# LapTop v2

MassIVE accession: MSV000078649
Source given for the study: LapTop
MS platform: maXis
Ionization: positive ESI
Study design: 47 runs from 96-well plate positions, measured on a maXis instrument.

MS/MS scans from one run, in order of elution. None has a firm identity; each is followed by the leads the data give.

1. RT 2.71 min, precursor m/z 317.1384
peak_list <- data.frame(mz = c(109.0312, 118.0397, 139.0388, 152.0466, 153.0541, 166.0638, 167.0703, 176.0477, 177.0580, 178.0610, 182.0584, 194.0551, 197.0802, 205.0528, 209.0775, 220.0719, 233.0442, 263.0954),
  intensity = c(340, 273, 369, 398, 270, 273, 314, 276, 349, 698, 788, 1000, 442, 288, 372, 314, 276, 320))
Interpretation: Ion formula probably C18H21O5+.

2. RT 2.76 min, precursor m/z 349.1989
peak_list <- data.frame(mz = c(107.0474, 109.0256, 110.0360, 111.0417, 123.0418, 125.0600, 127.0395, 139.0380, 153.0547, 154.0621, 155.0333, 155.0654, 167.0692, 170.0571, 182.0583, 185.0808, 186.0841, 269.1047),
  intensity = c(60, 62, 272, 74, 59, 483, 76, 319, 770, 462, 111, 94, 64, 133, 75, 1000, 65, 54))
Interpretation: Ion formula probably C20H29O5+.
Peaks: 185.0808: C9H13O4+; 170.0571: C8H10O4+•; 155.0333: C7H7O4+; 154.0621: C8H10O3+•; 153.0547: C8H9O3+; 139.0380: C7H7O3+; 127.0395: C6H7O3+; 125.0600: C7H9O2+; 110.0360: C6H6O2+•

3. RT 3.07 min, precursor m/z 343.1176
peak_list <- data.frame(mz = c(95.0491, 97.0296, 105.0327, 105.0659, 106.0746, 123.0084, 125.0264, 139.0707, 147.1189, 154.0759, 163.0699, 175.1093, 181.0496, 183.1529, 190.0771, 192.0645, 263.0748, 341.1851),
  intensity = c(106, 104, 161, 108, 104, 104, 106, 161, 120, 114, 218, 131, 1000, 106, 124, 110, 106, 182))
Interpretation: Ion formula probably C19H19O6+. Much of the strong signal is not assigned to this ion.

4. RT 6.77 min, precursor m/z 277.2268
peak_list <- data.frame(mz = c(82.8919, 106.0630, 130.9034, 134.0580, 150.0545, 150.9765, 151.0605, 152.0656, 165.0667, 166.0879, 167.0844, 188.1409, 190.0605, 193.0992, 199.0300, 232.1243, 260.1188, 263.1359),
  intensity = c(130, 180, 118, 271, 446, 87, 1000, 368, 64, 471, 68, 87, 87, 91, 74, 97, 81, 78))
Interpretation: Ion formula probably C17H29N2O+. Much of the strong signal is not assigned to this ion.

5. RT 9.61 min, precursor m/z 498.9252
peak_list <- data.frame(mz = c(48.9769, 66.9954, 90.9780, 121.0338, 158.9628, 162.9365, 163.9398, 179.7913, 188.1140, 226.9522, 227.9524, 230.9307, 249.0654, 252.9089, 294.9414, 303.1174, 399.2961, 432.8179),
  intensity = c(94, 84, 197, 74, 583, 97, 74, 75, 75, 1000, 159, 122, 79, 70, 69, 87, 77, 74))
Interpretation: Reads as inorganic or metal-containing ion.
